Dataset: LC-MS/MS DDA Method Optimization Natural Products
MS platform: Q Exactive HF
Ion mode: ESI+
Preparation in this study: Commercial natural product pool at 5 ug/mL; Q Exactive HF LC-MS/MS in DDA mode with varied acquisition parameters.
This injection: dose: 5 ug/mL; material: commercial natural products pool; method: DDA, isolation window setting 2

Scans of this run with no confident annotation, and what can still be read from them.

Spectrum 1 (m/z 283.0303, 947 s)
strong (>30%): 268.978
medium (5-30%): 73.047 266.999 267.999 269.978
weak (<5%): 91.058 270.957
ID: Reads as inorganic or metal-containing ion.

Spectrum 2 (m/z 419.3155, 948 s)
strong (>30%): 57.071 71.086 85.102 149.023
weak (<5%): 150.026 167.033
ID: Likely formula C26H42O4 ([M+H]+, ion C26H43O4+). Class: Benzene and substituted derivatives.
Peak formulas, by exact mass: 57.071 C4H9+ | 71.086 C5H11+ | 85.102 C6H13+ | 149.023 C8H5O3+
Ranked candidates for C26H42O4 [M+H]+: Diisononyl phthalate, CC(C)CCCCCCOC(=O)c1ccccc1C(=O)OCCCCCCC(C)C (0.30) | Bis(3,5,5-trimethylhexyl) phthalate, CC(CCOC(=O)c1ccccc1C(=O)OCCC(C)CC(C)(C)C)CC(C)(C)C (0.05) | bis(2,4-dimethylheptyl) benzene-1,2-dicarboxylate, CCCC(C)CC(C)COC(=O)c1ccccc1C(=O)OCC(C)CC(C)CCC (0.03) | something else (0.62)

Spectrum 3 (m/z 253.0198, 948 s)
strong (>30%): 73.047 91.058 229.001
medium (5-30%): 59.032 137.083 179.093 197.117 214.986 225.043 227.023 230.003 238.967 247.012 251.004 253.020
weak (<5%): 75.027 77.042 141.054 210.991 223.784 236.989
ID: Reads as iron adduct ion (FeC7H17O4S+).

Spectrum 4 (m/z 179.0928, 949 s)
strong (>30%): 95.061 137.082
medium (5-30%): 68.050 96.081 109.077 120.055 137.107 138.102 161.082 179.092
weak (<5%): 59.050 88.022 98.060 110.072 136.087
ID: Likely formula C8H10N4O ([M+H]+, ion C8H11N4O+).
Peak formulas, by exact mass: 59.050 C3H7O+ loss of C5H4N4 | 68.050 C4H6N+ loss of C4H5N3O | 95.061 C5H7N2+ loss of C3H4N2O | 96.081 C6H10N+ loss of C2HN3O | 109.077 C6H9N2+ loss of C2H2N2O | 120.055 C6H6N3+ loss of C2H5NO | 137.082 C6H9N4+ loss of C2H2O | 161.082 C8H9N4+ loss of H2O | 179.092 C8H11N4O+ (precursor)

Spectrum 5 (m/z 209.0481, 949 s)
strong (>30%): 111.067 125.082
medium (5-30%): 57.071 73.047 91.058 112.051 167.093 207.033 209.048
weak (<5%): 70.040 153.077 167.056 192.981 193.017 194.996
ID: Reads as metal adduct ion. This scan alone may not settle the call.

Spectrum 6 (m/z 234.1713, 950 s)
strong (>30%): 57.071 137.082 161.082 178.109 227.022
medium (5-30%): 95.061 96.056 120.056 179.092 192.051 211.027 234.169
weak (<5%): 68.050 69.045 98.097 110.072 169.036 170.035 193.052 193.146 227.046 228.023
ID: Likely formula C12H19N5 ([M+H]+, ion C12H20N5+).
Peak formulas, by exact mass: 57.071 C4H9+ loss of C8H11N5 | 68.050 C4H6N+ loss of C8H14N4 | 69.045 C3H5N2+ loss of C9H15N3 | 95.061 C5H7N2+ loss of C7H13N3 | 96.056 C4H6N3+ loss of C8H14N2 | 98.097 C6H12N+ loss of C6H8N4 | 110.072 C5H8N3+ loss of C7H12N2 | 120.056 C6H6N3+ loss of C6H14N2 | 137.082 C6H9N4+ loss of C6H11N | 161.082 C8H9N4+ loss of C4H11N | 178.109 C8H12N5+ loss of C4H8

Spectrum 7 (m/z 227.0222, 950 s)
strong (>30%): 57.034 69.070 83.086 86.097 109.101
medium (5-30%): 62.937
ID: Reads as siloxane background ion. This scan alone may not settle the call.

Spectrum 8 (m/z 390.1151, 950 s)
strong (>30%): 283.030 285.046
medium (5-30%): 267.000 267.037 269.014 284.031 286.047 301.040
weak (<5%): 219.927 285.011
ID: Candidate ion formulas, none certain: C15H24N3O5S2+, score 0.12. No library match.

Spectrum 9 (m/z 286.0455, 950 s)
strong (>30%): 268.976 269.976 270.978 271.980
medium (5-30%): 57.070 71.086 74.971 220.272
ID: Reads as inorganic or metal-containing ion.

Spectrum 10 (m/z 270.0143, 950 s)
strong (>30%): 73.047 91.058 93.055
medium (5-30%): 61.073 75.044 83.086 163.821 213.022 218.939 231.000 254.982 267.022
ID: Reads as siloxane background ion. This scan alone may not settle the call.

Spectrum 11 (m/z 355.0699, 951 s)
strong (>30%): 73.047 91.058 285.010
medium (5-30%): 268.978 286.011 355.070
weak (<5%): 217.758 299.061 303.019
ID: Reads as siloxane background ion.

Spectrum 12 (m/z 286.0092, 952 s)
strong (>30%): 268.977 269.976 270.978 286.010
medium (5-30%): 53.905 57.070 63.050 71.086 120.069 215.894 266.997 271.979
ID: Reads as inorganic or metal-containing ion.

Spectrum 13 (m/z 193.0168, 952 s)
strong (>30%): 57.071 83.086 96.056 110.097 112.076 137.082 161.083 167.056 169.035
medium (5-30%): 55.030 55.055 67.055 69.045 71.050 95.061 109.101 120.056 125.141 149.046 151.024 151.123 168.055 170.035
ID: Reads as magnesium adduct ion (MgC8H9O2S+). This scan alone may not settle the call.

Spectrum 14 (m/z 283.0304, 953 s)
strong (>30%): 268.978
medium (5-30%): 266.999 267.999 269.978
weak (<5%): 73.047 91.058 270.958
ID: Reads as inorganic or metal-containing ion.

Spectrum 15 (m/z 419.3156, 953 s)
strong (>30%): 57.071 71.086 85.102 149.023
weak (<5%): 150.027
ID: Likely formula C26H42O4 ([M+H]+, ion C26H43O4+). Class: Benzene and substituted derivatives.
Peak formulas, by exact mass: 57.071 C4H9+ | 71.086 C5H11+ | 85.102 C6H13+ | 149.023 C8H5O3+
Ranked candidates for C26H42O4 [M+H]+: Diisononyl phthalate, CC(C)CCCCCCOC(=O)c1ccccc1C(=O)OCCCCCCC(C)C (0.30) | Bis(3,5,5-trimethylhexyl) phthalate, CC(CCOC(=O)c1ccccc1C(=O)OCCC(C)CC(C)(C)C)CC(C)(C)C (0.05) | bis(2,4-dimethylheptyl) benzene-1,2-dicarboxylate, CCCC(C)CC(C)COC(=O)c1ccccc1C(=O)OCC(C)CC(C)CCC (0.03) | something else (0.62)
